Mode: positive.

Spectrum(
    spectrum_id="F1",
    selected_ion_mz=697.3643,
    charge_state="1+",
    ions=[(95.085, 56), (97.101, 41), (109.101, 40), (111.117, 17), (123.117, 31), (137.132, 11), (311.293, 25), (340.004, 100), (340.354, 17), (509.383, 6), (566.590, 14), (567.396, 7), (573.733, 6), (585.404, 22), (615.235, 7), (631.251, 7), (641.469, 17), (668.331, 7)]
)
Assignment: By mass alone: 137.132 C10H17+, 123.117 C9H15+, 111.117 C8H15+, 109.101 C8H13+, 97.101 C7H13+, 95.085 C7H11+. Observed at 61.8 min.

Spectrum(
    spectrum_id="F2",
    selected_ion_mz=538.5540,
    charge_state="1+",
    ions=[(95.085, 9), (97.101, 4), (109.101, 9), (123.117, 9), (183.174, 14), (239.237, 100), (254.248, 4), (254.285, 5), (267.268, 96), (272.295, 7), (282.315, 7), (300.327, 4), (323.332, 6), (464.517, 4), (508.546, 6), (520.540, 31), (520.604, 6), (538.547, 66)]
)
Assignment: By mass alone: 123.117 C9H15+, 109.101 C8H13+, 95.085 C7H11+. Observed at 61.8 min.

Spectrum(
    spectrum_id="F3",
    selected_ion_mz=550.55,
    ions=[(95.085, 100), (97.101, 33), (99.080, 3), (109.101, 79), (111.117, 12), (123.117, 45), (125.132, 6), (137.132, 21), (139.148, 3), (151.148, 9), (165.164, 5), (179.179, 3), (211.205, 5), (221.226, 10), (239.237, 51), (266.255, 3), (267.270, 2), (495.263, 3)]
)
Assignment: By mass alone: 165.164 C12H21+, 151.148 C11H19+, 137.132 C10H17+, 125.132 C9H17+, 123.117 C9H15+, 111.117 C8H15+, 109.101 C8H13+, 97.101 C7H13+, 95.085 C7H11+. Observed at 61.9 min.

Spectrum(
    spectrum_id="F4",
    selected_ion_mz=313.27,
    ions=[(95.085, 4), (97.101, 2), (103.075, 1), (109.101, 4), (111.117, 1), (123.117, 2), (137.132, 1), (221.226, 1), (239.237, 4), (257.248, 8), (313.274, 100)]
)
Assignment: By mass alone: 111.117 C8H15+, 109.101 C8H13+, 97.101 C7H13+, 95.085 C7H11+. Observed at 62.0 min.

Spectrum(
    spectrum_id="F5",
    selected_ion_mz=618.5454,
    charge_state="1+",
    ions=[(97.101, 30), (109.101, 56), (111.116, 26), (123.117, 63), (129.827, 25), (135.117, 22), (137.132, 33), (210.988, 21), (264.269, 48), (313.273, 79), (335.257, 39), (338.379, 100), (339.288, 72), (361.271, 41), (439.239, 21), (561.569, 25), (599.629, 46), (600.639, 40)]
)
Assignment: By mass alone: 137.132 C10H17+, 135.117 C10H15+, 123.117 C9H15+, 111.116 C8H15+, 109.101 C8H13+, 97.101 C7H13+. Observed at 62.1 min.

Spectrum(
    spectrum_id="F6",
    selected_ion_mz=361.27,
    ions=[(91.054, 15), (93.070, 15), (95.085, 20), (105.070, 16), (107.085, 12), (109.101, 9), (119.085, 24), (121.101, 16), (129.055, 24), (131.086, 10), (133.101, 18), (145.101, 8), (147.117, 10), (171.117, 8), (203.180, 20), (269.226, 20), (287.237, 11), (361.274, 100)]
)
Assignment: By mass alone: 147.117 C11H15+, 145.101 C11H13+, 133.101 C10H13+, 131.086 C10H11+, 129.055 C6H9O3+, 121.101 C9H13+, 119.085 C9H11+, 109.101 C8H13+, 107.085 C8H11+, 105.070 C8H9+, 95.085 C7H11+, 93.070 C7H9+, 91.054 C7H7+. Observed at 62.2 min.

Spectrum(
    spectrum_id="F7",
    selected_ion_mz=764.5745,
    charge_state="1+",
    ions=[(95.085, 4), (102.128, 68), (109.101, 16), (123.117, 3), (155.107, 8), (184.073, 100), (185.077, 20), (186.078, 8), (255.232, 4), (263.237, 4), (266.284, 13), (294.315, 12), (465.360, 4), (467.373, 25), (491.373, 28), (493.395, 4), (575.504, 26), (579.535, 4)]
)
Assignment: By mass alone: 155.107 C9H15O2+, 109.101 C8H13+, 102.128 C6H16N+. Observed at 62.2 min.

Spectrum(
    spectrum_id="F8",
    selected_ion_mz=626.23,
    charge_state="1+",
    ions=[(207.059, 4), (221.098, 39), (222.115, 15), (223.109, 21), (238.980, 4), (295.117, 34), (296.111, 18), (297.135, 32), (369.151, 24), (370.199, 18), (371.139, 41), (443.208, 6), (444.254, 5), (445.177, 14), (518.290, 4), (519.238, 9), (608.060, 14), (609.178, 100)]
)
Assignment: Reads as siloxane background ion. This scan alone may not settle the call. Observed at 62.4 min.

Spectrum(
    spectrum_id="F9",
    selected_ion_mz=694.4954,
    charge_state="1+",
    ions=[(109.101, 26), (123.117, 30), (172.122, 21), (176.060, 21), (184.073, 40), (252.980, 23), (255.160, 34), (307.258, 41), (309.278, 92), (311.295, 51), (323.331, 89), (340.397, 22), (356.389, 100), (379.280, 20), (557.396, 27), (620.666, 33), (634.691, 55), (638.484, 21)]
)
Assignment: By mass alone: 123.117 C9H15+, 109.101 C8H13+. Observed at 62.5 min.

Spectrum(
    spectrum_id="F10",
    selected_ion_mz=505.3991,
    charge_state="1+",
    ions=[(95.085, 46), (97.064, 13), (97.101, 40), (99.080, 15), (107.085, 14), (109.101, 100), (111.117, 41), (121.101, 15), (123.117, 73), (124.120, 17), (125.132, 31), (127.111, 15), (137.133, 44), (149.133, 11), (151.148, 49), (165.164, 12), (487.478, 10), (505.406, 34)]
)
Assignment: By mass alone: 165.164 C12H21+, 151.148 C11H19+, 149.133 C11H17+, 137.133 C10H17+, 125.132 C9H17+, 123.117 C9H15+, 121.101 C9H13+, 111.117 C8H15+, 109.101 C8H13+, 107.085 C8H11+, 97.101 C7H13+, 95.085 C7H11+. Observed at 62.6 min.

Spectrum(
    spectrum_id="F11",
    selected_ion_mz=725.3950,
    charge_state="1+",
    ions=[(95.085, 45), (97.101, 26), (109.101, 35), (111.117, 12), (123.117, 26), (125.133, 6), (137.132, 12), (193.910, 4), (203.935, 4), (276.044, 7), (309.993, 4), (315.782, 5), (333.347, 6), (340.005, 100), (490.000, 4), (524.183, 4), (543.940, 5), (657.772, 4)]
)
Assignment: By mass alone: 137.132 C10H17+, 125.133 C9H17+, 123.117 C9H15+, 111.117 C8H15+, 109.101 C8H13+, 97.101 C7H13+, 95.085 C7H11+. Observed at 62.8 min.

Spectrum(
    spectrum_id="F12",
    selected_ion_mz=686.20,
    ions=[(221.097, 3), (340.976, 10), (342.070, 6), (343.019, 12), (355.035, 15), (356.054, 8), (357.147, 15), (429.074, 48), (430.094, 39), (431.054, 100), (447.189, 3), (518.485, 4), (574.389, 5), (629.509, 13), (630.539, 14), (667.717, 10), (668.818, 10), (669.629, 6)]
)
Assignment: Reads as siloxane background ion. This scan alone may not settle the call. Observed at 62.8 min.

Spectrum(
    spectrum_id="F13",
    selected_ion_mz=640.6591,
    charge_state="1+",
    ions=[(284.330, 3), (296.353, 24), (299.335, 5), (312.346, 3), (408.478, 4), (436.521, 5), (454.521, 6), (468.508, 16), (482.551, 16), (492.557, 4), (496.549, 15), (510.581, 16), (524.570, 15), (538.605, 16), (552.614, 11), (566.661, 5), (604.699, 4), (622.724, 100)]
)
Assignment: Reads as inorganic or metal-containing ion. Observed at 63.2 min.

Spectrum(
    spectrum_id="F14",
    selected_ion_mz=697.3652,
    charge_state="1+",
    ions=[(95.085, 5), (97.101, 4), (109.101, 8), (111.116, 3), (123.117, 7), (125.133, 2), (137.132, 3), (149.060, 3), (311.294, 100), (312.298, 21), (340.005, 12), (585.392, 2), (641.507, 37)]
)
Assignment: By mass alone: 123.117 C9H15+, 109.101 C8H13+, 95.085 C7H11+. Observed at 63.2 min.

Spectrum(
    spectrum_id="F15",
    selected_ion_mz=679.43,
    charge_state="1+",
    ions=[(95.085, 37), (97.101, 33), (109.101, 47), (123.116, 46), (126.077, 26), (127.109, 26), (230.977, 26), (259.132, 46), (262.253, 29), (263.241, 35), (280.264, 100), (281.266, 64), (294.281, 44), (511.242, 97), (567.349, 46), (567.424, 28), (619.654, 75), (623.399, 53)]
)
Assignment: By mass alone: 123.116 C9H15+, 109.101 C8H13+, 97.101 C7H13+, 95.085 C7H11+. Observed at 63.4 min.

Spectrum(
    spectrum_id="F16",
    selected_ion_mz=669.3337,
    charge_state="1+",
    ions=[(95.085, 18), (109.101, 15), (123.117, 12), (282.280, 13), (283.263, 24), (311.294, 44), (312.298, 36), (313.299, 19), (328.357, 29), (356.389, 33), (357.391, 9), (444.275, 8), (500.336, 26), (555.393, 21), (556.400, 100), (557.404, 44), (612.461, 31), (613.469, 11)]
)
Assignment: By mass alone: 123.117 C9H15+, 109.101 C8H13+, 95.085 C7H11+. Observed at 63.4 min.

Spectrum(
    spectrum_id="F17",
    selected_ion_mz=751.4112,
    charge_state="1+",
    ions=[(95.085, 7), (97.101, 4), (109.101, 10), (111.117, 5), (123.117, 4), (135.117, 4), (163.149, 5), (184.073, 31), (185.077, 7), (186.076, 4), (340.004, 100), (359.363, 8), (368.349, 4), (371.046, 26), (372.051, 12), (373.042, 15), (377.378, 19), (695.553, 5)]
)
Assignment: By mass alone: 163.149 C12H19+, 109.101 C8H13+, 95.085 C7H11+. Observed at 63.4 min.

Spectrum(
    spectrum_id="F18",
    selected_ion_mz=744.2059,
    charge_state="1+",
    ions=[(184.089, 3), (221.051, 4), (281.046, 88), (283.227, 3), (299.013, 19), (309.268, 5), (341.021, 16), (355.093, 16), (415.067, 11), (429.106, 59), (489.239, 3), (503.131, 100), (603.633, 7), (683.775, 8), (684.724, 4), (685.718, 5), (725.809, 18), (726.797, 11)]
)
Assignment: Reads as siloxane background ion. This scan alone may not settle the call. Observed at 63.5 min.

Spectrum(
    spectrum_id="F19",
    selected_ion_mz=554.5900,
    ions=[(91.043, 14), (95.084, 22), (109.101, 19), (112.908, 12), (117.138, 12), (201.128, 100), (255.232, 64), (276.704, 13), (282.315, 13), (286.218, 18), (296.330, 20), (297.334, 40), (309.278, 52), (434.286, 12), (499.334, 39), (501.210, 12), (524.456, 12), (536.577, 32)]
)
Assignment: By mass alone: 117.138 C6H17N2+, 109.101 C8H13+. Observed at 63.5 min.

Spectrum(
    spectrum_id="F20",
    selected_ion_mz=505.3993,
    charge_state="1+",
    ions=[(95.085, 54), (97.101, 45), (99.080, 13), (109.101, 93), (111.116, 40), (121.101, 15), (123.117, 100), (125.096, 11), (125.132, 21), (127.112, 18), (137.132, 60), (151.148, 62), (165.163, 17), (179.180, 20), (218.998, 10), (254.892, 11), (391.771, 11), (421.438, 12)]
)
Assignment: By mass alone: 165.163 C12H21+, 151.148 C11H19+, 137.132 C10H17+, 127.112 C8H15O+, 125.132 C9H17+, 123.117 C9H15+, 121.101 C9H13+, 111.116 C8H15+, 109.101 C8H13+, 99.080 C6H11O+, 97.101 C7H13+, 95.085 C7H11+. Observed at 63.6 min.

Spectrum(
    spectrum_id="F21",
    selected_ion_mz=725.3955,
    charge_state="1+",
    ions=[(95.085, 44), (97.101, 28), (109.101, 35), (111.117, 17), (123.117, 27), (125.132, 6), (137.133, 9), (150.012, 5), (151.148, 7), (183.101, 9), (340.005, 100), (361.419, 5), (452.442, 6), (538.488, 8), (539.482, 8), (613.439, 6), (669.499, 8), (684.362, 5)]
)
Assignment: By mass alone: 151.148 C11H19+, 137.133 C10H17+, 125.132 C9H17+, 123.117 C9H15+, 111.117 C8H15+, 109.101 C8H13+, 97.101 C7H13+, 95.085 C7H11+. Observed at 63.8 min.

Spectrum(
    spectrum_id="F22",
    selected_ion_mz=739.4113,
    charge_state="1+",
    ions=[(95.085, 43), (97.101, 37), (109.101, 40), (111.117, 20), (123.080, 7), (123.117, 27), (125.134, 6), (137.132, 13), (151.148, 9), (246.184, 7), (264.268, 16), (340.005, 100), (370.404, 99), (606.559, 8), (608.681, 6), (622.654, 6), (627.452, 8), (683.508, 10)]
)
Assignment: By mass alone: 151.148 C11H19+, 137.132 C10H17+, 123.117 C9H15+, 123.080 C8H11O+, 111.117 C8H15+, 109.101 C8H13+, 97.101 C7H13+, 95.085 C7H11+. Observed at 63.9 min.

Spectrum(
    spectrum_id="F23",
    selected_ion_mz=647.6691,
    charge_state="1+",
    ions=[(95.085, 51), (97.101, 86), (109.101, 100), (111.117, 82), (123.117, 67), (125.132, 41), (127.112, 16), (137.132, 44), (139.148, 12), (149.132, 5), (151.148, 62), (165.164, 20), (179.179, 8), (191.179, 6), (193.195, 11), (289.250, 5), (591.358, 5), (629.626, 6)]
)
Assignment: By mass alone: 165.164 C12H21+, 151.148 C11H19+, 149.132 C11H17+, 139.148 C10H19+, 137.132 C10H17+, 127.112 C8H15O+, 125.132 C9H17+, 123.117 C9H15+, 111.117 C8H15+, 109.101 C8H13+, 97.101 C7H13+, 95.085 C7H11+. Observed at 64.0 min.

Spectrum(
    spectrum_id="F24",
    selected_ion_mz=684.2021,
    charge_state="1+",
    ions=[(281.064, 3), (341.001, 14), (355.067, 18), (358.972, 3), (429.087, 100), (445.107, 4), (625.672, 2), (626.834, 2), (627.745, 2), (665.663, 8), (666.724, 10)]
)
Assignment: Reads as siloxane background ion. This scan alone may not settle the call. Observed at 64.0 min.

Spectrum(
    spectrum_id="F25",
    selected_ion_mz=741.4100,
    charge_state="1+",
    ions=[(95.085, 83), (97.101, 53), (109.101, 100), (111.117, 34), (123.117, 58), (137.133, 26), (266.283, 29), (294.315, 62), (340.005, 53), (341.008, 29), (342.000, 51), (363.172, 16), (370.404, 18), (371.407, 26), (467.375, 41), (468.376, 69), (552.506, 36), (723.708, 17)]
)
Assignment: By mass alone: 137.133 C10H17+, 123.117 C9H15+, 111.117 C8H15+, 109.101 C8H13+, 97.101 C7H13+, 95.085 C7H11+. Observed at 64.0 min.

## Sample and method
Species: Homo sapiens
Mass spectrometer: LTQ Orbitrap Velos
Material: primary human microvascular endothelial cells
Extract: MPLEx chloroform phase (lipids)
Time: 48 h
Treatment: icMERS-CoV infection
Method: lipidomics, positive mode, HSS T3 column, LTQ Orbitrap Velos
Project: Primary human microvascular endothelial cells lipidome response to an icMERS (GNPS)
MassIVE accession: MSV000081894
